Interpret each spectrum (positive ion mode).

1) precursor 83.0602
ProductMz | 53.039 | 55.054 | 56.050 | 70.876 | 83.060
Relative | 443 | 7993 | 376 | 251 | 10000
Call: Ion C4H7N2+, likely [M+H]+ of C4H6N2; structure open. Retention time: 2.6 min.

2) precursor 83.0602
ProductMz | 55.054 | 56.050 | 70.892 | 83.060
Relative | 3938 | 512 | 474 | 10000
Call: Ion C4H7N2+, likely [M+H]+ of C4H6N2; structure open. Retention time: 2.8 min.

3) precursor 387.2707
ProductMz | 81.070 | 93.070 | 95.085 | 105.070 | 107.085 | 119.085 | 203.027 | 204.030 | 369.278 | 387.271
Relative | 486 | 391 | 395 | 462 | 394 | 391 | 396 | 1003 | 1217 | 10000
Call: Ion C19H40NaO6+, likely [M+Na]+ of C19H40O6; structure open. Another ion of the same compound would help confirm this. Estimated probability 0.85. Retention time: 2.9 min.
Annotated peaks: 81.070 C6H9+; 93.070 C7H9+; 95.085 C7H11+; 105.070 C8H9+; 107.085 C8H11+; 119.085 C9H11+; 387.271 C19H40NaO6+ precursor

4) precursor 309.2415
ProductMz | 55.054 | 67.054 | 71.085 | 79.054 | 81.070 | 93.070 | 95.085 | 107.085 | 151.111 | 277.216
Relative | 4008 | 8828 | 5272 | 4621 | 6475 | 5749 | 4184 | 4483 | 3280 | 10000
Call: A weak lead: FA 18:3;O methyl ester, C19H32O3, [M+H]+. Estimated probability 0.63. Retention time: 3.0 min.
Annotated peaks: 55.054 C4H7+; 67.054 C5H7+; 71.085 C5H11+; 79.054 C6H7+; 81.070 C6H9+; 93.070 C7H9+; 95.085 C7H11+; 107.085 C8H11+; 151.111 C10H15O+ loss of C9H18O2; 277.216 C18H29O2+ loss of CH4O

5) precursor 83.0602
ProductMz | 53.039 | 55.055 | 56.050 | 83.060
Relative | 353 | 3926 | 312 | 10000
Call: Ion C4H7N2+, likely [M+H]+ of C4H6N2; structure open. Retention time: 3.0 min.

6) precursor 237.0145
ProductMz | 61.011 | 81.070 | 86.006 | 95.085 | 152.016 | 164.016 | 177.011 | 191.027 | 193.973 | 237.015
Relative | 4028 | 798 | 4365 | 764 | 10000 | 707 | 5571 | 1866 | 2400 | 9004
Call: [M+H]+ of C10H8N2OS2; best candidate, uncertain: 2-(4,5-dihydro-1,3-thiazol-2-yl)-1,3-benzothiazol-6-ol, Oc1ccc2nc(C3=NCCS3)sc2c1. Likely class: Benzothiazoles. Estimated probability 0.52. Retention time: 3.0 min.
Structure candidates for C10H8N2OS2 [M+H]+, most likely first: 2-(4,5-dihydro-1,3-thiazol-2-yl)-1,3-benzothiazol-6-ol, Oc1ccc2nc(C3=NCCS3)sc2c1: 52%; 2-(4,5-dihydro-1,3-thiazol-2-yl)-1,2-benzothiazol-3-one, O=c1c2ccccc2sn1C1=NCCS1: 4%; 2-(4,5-dihydro-1,3-thiazol-2-yl)-1,3-benzothiazol-4-ol, Oc1cccc2sc(C3=NCCS3)nc12: 4%; none of these: 40%
Annotated peaks: 61.011 C2H5S+ loss of C8H4N2OS; 86.006 C3H4NS+ loss of C7H5NOS; 152.016 C7H6NOS+ loss of C3H3NS; 164.016 C8H6NOS+ loss of C2H3NS; 177.011 C8H5N2OS+ loss of C2H4S; 191.027 C9H7N2OS+ loss of CH2S; 237.015 C10H9N2OS2+ precursor

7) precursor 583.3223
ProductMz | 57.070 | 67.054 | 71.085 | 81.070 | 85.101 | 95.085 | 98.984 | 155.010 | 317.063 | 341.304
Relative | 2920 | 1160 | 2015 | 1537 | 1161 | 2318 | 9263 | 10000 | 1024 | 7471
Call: A weak lead: LPI 18:0, C27H53O12P, [M+H-H2O]+. Estimated probability 0.53. Retention time: 3.0 min.
Annotated peaks: 57.070 C4H9+; 67.054 C5H7+; 71.085 C5H11+; 81.070 C6H9+; 85.101 C6H13+; 95.085 C7H11+; 98.984 H4O4P+; 155.010 C3H8O5P+; 317.063 C9H18O10P+; 341.304 C21H41O3+

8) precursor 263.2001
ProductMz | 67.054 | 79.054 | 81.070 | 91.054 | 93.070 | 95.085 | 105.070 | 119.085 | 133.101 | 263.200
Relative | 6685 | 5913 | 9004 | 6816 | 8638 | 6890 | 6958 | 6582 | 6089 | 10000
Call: A weak lead: FA 17:3;O, C17H28O3, [M+H-H2O]+. Estimated probability 0.68. Retention time: 3.1 min.
Annotated peaks: 67.054 C5H7+ loss of C12H20O2; 79.054 C6H7+ loss of C11H20O2; 81.070 C6H9+ loss of C11H18O2; 91.054 C7H7+ loss of C10H20O2; 93.070 C7H9+ loss of C10H18O2; 95.085 C7H11+ loss of C10H16O2; 105.070 C8H9+ loss of C9H18O2; 119.085 C9H11+ loss of C8H16O2; 133.101 C10H13+ loss of C7H14O2; 263.200 C17H27O2+ precursor

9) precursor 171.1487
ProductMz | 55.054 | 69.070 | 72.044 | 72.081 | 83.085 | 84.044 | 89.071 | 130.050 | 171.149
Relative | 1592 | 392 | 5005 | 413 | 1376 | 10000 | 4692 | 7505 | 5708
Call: Ion C9H19N2O+, likely [M+H]+ of C9H18N2O; structure open. Estimated probability 0.79. Retention time: 3.1 min.
Annotated peaks: 55.054 C4H7+ loss of C5H12N2O; 72.044 C3H6NO+ loss of C6H13N; 72.081 C4H10N+ loss of C5H9NO; 83.085 C6H11+ loss of C3H8N2O; 84.044 C4H6NO+ loss of C5H13N; 89.071 C3H9N2O+ loss of C6H10; 171.149 C9H19N2O+ precursor

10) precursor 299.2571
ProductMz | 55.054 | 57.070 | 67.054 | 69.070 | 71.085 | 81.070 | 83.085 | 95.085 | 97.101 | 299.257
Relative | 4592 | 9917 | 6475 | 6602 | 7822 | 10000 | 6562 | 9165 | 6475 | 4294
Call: Ion C18H35O3+, likely [M+H]+ of C18H34O3; structure open. Likely class: Fatty Acyls. Estimated probability 0.84. Retention time: 3.1 min.
Structure candidates for C18H34O3 [M+H]+, most likely first: 9-Oxooctadecanoic acid, CCCCCCCCCC(=O)CCCCCCCC(=O)O: 30%; 10-Oxooctadecanoic acid, CCCCCCCCC(=O)CCCCCCCCC(=O)O: 5%; FA 18:1+1O, CCCCCCCCC1OC1CCCCCCCC(=O)O: 4%; none of these: 61%
Annotated peaks: 55.054 C4H7+; 57.070 C4H9+; 67.054 C5H7+; 69.070 C5H9+; 71.085 C5H11+; 81.070 C6H9+; 83.085 C6H11+; 95.085 C7H11+; 97.101 C7H13+; 299.257 C18H35O3+ precursor

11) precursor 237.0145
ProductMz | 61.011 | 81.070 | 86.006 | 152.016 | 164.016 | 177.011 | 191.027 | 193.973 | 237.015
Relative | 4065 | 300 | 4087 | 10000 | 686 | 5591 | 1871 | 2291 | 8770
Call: [M+H]+ of C10H8N2OS2; best candidate, uncertain: 2-(4,5-dihydro-1,3-thiazol-2-yl)-1,3-benzothiazol-6-ol, Oc1ccc2nc(C3=NCCS3)sc2c1. Likely class: Benzothiazoles. Estimated probability 0.51. Retention time: 3.2 min.
Structure candidates for C10H8N2OS2 [M+H]+, most likely first: 2-(4,5-dihydro-1,3-thiazol-2-yl)-1,3-benzothiazol-6-ol, Oc1ccc2nc(C3=NCCS3)sc2c1: 51%; 2-(4,5-dihydro-1,3-thiazol-2-yl)-1,2-benzothiazol-3-one, O=c1c2ccccc2sn1C1=NCCS1: 4%; 2-(4,5-dihydro-1,3-thiazol-2-yl)-1,3-benzothiazol-4-ol, Oc1cccc2sc(C3=NCCS3)nc12: 4%; none of these: 41%
Annotated peaks: 61.011 C2H5S+ loss of C8H4N2OS; 86.006 C3H4NS+ loss of C7H5NOS; 152.016 C7H6NOS+ loss of C3H3NS; 164.016 C8H6NOS+ loss of C2H3NS; 177.011 C8H5N2OS+ loss of C2H4S; 191.027 C9H7N2OS+ loss of CH2S; 237.015 C10H9N2OS2+ precursor

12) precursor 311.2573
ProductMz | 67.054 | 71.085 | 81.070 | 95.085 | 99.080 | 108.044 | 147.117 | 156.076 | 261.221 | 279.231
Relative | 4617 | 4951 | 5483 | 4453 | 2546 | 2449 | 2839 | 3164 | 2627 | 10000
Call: A weak lead: FA 18:2;O methyl ester, C19H34O3, [M+H]+. Estimated probability 0.65. Retention time: 3.2 min.
Annotated peaks: 67.054 C5H7+; 71.085 C5H11+; 81.070 C6H9+; 95.085 C7H11+; 99.080 C6H11O+; 147.117 C11H15+ loss of C8H20O3; 261.221 C18H29O+ loss of CH6O2; 279.231 C18H31O2+ loss of CH4O

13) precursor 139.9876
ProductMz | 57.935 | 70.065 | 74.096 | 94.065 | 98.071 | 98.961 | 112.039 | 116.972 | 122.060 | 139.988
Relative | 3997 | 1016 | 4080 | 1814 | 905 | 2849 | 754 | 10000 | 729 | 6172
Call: Likely inorganic or metal-containing ion. This scan alone may not settle the call. Estimated probability 0.78. Retention time: 3.3 min.

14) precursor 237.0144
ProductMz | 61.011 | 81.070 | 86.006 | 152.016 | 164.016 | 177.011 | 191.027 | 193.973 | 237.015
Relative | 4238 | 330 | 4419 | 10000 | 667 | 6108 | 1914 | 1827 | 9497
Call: [M+H]+ of C10H8N2OS2; best candidate, uncertain: 2-(4,5-dihydro-1,3-thiazol-2-yl)-1,3-benzothiazol-6-ol, Oc1ccc2nc(C3=NCCS3)sc2c1. Likely class: Benzothiazoles. Estimated probability 0.51. Retention time: 3.4 min.
Structure candidates for C10H8N2OS2 [M+H]+, most likely first: 2-(4,5-dihydro-1,3-thiazol-2-yl)-1,3-benzothiazol-6-ol, Oc1ccc2nc(C3=NCCS3)sc2c1: 51%; 2-(4,5-dihydro-1,3-thiazol-2-yl)-1,2-benzothiazol-3-one, O=c1c2ccccc2sn1C1=NCCS1: 4%; 2-(4,5-dihydro-1,3-thiazol-2-yl)-1,3-benzothiazol-4-ol, Oc1cccc2sc(C3=NCCS3)nc12: 4%; none of these: 41%
Annotated peaks: 61.011 C2H5S+ loss of C8H4N2OS; 86.006 C3H4NS+ loss of C7H5NOS; 152.016 C7H6NOS+ loss of C3H3NS; 164.016 C8H6NOS+ loss of C2H3NS; 177.011 C8H5N2OS+ loss of C2H4S; 191.027 C9H7N2OS+ loss of CH2S; 237.015 C10H9N2OS2+ precursor

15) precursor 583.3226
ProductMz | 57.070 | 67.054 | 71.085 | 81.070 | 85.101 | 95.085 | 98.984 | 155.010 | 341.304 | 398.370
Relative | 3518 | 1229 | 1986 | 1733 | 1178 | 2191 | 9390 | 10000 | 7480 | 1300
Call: A weak lead: LPI 18:0, C27H53O12P, [M+H-H2O]+. Estimated probability 0.53. Retention time: 3.4 min.
Annotated peaks: 57.070 C4H9+; 67.054 C5H7+; 71.085 C5H11+; 81.070 C6H9+; 85.101 C6H13+; 95.085 C7H11+; 98.984 H4O4P+; 155.010 C3H8O5P+; 341.304 C21H41O3+

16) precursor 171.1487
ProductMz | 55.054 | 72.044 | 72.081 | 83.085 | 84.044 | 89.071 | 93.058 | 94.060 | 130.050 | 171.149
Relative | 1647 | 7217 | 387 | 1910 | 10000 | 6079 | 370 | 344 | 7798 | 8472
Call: Ion C9H19N2O+, likely [M+H]+ of C9H18N2O; structure open. Estimated probability 0.81. Retention time: 3.5 min.
Annotated peaks: 55.054 C4H7+ loss of C5H12N2O; 72.044 C3H6NO+ loss of C6H13N; 83.085 C6H11+ loss of C3H8N2O; 84.044 C4H6NO+ loss of C5H13N; 89.071 C3H9N2O+ loss of C6H10; 171.149 C9H19N2O+ precursor

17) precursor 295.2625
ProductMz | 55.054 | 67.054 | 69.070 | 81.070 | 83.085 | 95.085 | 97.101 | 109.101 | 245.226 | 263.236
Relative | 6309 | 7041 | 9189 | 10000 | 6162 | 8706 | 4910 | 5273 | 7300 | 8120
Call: A weak lead: FA 18:1;O methyl ester, C19H36O3, [M+H-H2O]+. Estimated probability 0.66. Retention time: 3.5 min.
Annotated peaks: 55.054 C4H7+; 67.054 C5H7+; 69.070 C5H9+; 81.070 C6H9+; 83.085 C6H11+; 95.085 C7H11+; 97.101 C7H13+ loss of C12H22O2; 109.101 C8H13+ loss of C11H22O2; 245.226 C18H29+ loss of CH6O2; 263.236 C18H31O+ loss of CH4O

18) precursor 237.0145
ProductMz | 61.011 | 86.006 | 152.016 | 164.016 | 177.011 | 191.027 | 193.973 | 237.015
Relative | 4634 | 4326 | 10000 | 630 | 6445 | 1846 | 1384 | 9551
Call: [M+H]+ of C10H8N2OS2; best candidate, uncertain: 2-(4,5-dihydro-1,3-thiazol-2-yl)-1,3-benzothiazol-6-ol, Oc1ccc2nc(C3=NCCS3)sc2c1. Likely class: Benzothiazoles. Estimated probability 0.51. Retention time: 3.5 min.
Structure candidates for C10H8N2OS2 [M+H]+, most likely first: 2-(4,5-dihydro-1,3-thiazol-2-yl)-1,3-benzothiazol-6-ol, Oc1ccc2nc(C3=NCCS3)sc2c1: 51%; 2-(4,5-dihydro-1,3-thiazol-2-yl)-1,2-benzothiazol-3-one, O=c1c2ccccc2sn1C1=NCCS1: 4%; 2-(4,5-dihydro-1,3-thiazol-2-yl)-1,3-benzothiazol-4-ol, Oc1cccc2sc(C3=NCCS3)nc12: 4%; none of these: 41%
Annotated peaks: 61.011 C2H5S+ loss of C8H4N2OS; 86.006 C3H4NS+ loss of C7H5NOS; 152.016 C7H6NOS+ loss of C3H3NS; 164.016 C8H6NOS+ loss of C2H3NS; 177.011 C8H5N2OS+ loss of C2H4S; 191.027 C9H7N2OS+ loss of CH2S; 237.015 C10H9N2OS2+ precursor

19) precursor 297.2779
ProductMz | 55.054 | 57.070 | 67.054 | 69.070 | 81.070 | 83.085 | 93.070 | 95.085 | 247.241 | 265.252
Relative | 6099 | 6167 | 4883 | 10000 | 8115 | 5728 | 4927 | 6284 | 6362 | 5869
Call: A weak lead: FA 18:1 methyl ester, C19H36O2, [M+H]+. Estimated probability 0.65. Retention time: 3.6 min.
Annotated peaks: 55.054 C4H7+; 57.070 C4H9+; 67.054 C5H7+; 69.070 C5H9+; 81.070 C6H9+; 83.085 C6H11+; 93.070 C7H9+; 95.085 C7H11+; 247.241 C18H31+ loss of CH6O2; 265.252 C18H33O+ loss of CH4O

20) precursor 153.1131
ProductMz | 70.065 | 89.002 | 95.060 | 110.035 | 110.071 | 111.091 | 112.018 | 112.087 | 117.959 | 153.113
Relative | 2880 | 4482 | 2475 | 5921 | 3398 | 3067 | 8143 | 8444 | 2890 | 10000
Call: Best ion formula, uncertain: C7H13N4+. Estimated probability 0.81. Retention time: 3.7 min.
Annotated peaks: 70.065 C4H8N+ loss of C3H5N3; 95.060 C5H7N2+ loss of C2H6N2; 110.071 C5H8N3+ loss of C2H5N; 111.091 C6H11N2+ loss of CH2N2; 112.087 C5H10N3+ loss of C2H3N; 153.113 C7H13N4+ precursor

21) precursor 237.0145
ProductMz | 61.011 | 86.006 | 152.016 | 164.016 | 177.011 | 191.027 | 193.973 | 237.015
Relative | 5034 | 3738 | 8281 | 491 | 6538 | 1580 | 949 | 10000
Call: [M+H]+ of C10H8N2OS2; best candidate, uncertain: 2-(4,5-dihydro-1,3-thiazol-2-yl)-1,3-benzothiazol-6-ol, Oc1ccc2nc(C3=NCCS3)sc2c1. Likely class: Benzothiazoles. Estimated probability 0.55. Retention time: 3.7 min.
Structure candidates for C10H8N2OS2 [M+H]+, most likely first: 2-(4,5-dihydro-1,3-thiazol-2-yl)-1,3-benzothiazol-6-ol, Oc1ccc2nc(C3=NCCS3)sc2c1: 55%; 2-(4,5-dihydro-1,3-thiazol-2-yl)-1,3-benzothiazol-4-ol, Oc1cccc2sc(C3=NCCS3)nc12: 7%; none of these: 38%
Annotated peaks: 61.011 C2H5S+ loss of C8H4N2OS; 86.006 C3H4NS+ loss of C7H5NOS; 152.016 C7H6NOS+ loss of C3H3NS; 164.016 C8H6NOS+ loss of C2H3NS; 177.011 C8H5N2OS+ loss of C2H4S; 191.027 C9H7N2OS+ loss of CH2S; 237.015 C10H9N2OS2+ precursor

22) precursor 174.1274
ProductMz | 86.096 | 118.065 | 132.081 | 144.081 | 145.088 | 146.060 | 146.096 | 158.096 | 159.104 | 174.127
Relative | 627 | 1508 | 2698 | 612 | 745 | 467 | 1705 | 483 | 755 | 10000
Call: [M+H]+ of C12H15N, probably 2,2,4-Trimethyl-1,2-dihydroquinoline, CC1=CC(C)(C)Nc2ccccc21. Estimated probability 0.72. Retention time: 3.7 min.
Structure candidates for C12H15N [M+H]+, most likely first: 2,2,4-Trimethyl-1,2-dihydroquinoline, CC1=CC(C)(C)Nc2ccccc21: 72%; none of these: 28%
Annotated peaks: 86.096 C5H12N+ loss of C7H4; 118.065 C8H8N+ loss of C4H8; 132.081 C9H10N+ loss of C3H6; 144.081 C10H10N+ loss of C2H6; 145.088 C10H11N+•; 146.096 C10H12N+ loss of C2H4; 158.096 C11H12N+ loss of CH4; 159.104 C11H13N+•; 174.127 C12H16N+ precursor

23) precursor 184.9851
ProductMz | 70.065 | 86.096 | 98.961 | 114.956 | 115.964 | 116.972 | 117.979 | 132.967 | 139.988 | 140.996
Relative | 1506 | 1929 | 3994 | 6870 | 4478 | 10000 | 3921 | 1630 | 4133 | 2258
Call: Likely inorganic or metal-containing ion. Estimated probability 0.80. Retention time: 3.8 min.

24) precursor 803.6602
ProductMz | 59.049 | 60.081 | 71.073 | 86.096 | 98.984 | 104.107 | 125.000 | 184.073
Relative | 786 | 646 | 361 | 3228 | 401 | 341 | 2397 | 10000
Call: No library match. No confident formula. Fragments with one fitting formula: 86.096 C5H12N+, 60.081 C3H10N+, 59.049 C3H7O+. Retention time: 3.8 min.

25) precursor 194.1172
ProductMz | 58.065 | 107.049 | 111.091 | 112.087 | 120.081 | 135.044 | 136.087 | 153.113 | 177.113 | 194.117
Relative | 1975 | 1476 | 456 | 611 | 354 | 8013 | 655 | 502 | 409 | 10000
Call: Tentatively (4-carboxyphenyl)methyl-trimethylazanium, C[N+](C)(C)Cc1ccc(C(=O)O)cc1 or a related isomer (C11H16NO2, [M]+). Estimated probability 0.51. Retention time: 3.9 min.
Structure candidates for C11H16NO2 [M]+, most likely first: (4-carboxyphenyl)methyl-trimethylazanium, C[N+](C)(C)Cc1ccc(C(=O)O)cc1: 33%; (3-carboxyphenyl)methyl-trimethylazanium, C[N+](C)(C)Cc1cccc(C(=O)O)c1: 6%; none of these: 61%
Annotated peaks: 58.065 C3H8N+ loss of C8H8O2; 107.049 C7H7O+ loss of C4H9NO; 120.081 C8H10N+ loss of C3H6O2; 135.044 C8H7O2+ loss of C3H9N; 194.117 C11H16NO2+ precursor

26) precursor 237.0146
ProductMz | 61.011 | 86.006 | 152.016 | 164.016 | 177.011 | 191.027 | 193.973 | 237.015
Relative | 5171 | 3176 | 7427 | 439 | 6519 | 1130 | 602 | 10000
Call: [M+H]+ of C10H8N2OS2; best candidate, uncertain: 2-(4,5-dihydro-1,3-thiazol-2-yl)-1,3-benzothiazol-6-ol, Oc1ccc2nc(C3=NCCS3)sc2c1. Likely class: Benzothiazoles. Estimated probability 0.51. Retention time: 3.9 min.
Structure candidates for C10H8N2OS2 [M+H]+, most likely first: 2-(4,5-dihydro-1,3-thiazol-2-yl)-1,3-benzothiazol-6-ol, Oc1ccc2nc(C3=NCCS3)sc2c1: 51%; 2-(4,5-dihydro-1,3-thiazol-2-yl)-1,2-benzothiazol-3-one, O=c1c2ccccc2sn1C1=NCCS1: 4%; 2-(4,5-dihydro-1,3-thiazol-2-yl)-1,3-benzothiazol-4-ol, Oc1cccc2sc(C3=NCCS3)nc12: 4%; none of these: 41%
Annotated peaks: 61.011 C2H5S+ loss of C8H4N2OS; 86.006 C3H4NS+ loss of C7H5NOS; 152.016 C7H6NOS+ loss of C3H3NS; 164.016 C8H6NOS+ loss of C2H3NS; 177.011 C8H5N2OS+ loss of C2H4S; 191.027 C9H7N2OS+ loss of CH2S; 237.015 C10H9N2OS2+ precursor

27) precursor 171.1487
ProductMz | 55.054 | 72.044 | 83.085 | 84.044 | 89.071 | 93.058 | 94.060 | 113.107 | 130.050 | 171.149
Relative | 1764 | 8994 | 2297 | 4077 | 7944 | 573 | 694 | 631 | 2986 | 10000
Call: Ion C9H19N2O+, likely [M+H]+ of C9H18N2O; structure open. Estimated probability 0.80. Retention time: 4.0 min.
Annotated peaks: 55.054 C4H7+ loss of C5H12N2O; 72.044 C3H6NO+ loss of C6H13N; 83.085 C6H11+ loss of C3H8N2O; 84.044 C4H6NO+ loss of C5H13N; 89.071 C3H9N2O+ loss of C6H10; 113.107 C6H13N2+ loss of C3H6O; 171.149 C9H19N2O+ precursor

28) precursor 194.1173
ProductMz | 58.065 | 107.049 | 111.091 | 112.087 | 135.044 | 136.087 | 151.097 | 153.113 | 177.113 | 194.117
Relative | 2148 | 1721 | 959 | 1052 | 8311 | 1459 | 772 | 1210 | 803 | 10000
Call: Ion C11H16NO2+, likely [M+H]+ of C11H15NO2; structure open. Estimated probability 0.78. Retention time: 4.1 min.
Annotated peaks: 58.065 C3H8N+ loss of C8H8O2; 107.049 C7H7O+ loss of C4H9NO; 135.044 C8H7O2+ loss of C3H9N; 194.117 C11H16NO2+ precursor

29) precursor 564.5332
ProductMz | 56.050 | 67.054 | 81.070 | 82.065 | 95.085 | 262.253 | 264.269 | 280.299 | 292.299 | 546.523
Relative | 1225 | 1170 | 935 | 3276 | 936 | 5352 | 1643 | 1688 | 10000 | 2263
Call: A weak lead: Cer 36:2;O2, C36H69NO3, [M+H]+. Estimated probability 0.53. Retention time: 4.1 min.
Annotated peaks: 56.050 C3H6N+; 67.054 C5H7+; 81.070 C6H9+; 82.065 C5H8N+; 95.085 C7H11+; 262.253 C18H32N+; 264.269 C18H34N+; 280.299 C19H38N+; 292.299 C20H38N+; 546.523 C36H68NO2+ loss of H2O

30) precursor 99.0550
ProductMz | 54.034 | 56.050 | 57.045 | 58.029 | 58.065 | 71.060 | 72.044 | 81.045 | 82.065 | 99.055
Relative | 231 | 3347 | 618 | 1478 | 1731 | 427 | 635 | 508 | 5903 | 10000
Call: Ion C4H7N2O+, likely [M+H]+ of C4H6N2O; structure open. Retention time: 4.1 min.

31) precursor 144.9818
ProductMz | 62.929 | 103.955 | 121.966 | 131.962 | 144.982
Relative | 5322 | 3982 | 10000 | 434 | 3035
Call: Likely inorganic or metal-containing ion. Estimated probability 0.80. Retention time: 4.1 min.

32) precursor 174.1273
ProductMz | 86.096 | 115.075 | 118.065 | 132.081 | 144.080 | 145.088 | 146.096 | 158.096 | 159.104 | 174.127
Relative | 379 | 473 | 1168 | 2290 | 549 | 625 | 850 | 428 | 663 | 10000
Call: [M+H]+ of C12H15N, probably 2,2,4-Trimethyl-1,2-dihydroquinoline, CC1=CC(C)(C)Nc2ccccc21. Estimated probability 0.81. Retention time: 4.1 min.
Structure candidates for C12H15N [M+H]+, most likely first: 2,2,4-Trimethyl-1,2-dihydroquinoline, CC1=CC(C)(C)Nc2ccccc21: 81%; none of these: 19%
Annotated peaks: 86.096 C5H12N+ loss of C7H4; 118.065 C8H8N+ loss of C4H8; 132.081 C9H10N+ loss of C3H6; 144.080 C10H10N+ loss of C2H6; 145.088 C10H11N+•; 146.096 C10H12N+ loss of C2H4; 158.096 C11H12N+ loss of CH4; 159.104 C11H13N+•; 174.127 C12H16N+ precursor

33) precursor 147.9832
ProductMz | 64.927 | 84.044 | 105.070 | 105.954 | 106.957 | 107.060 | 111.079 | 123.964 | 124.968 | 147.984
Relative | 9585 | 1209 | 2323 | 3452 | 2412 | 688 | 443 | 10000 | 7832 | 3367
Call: Likely inorganic or metal-containing ion. Estimated probability 0.80. Retention time: 4.1 min.

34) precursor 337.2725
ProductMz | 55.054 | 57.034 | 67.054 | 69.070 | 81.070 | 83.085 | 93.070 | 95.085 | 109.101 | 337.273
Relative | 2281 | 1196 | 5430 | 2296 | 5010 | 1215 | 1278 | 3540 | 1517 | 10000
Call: Probably MG 18:2, C21H38O4, as [M+H-H2O]+. Estimated probability 0.70. Retention time: 4.2 min.
Annotated peaks: 55.054 C4H7+; 57.034 C3H5O+; 67.054 C5H7+; 69.070 C5H9+; 81.070 C6H9+; 83.085 C6H11+; 93.070 C7H9+; 95.085 C7H11+; 109.101 C8H13+; 337.273 C21H37O3+ precursor

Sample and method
Species: Mus musculus
Mass spectrometer: Q Exactive
Preparation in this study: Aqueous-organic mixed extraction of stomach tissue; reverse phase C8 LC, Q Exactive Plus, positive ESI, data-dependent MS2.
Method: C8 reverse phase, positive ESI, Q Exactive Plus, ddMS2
Material: stomach tissue
Time: 12 days
Health: Chagas disease (infected)
Stomach position: right
Project: Mice GIMap Stomach Positive
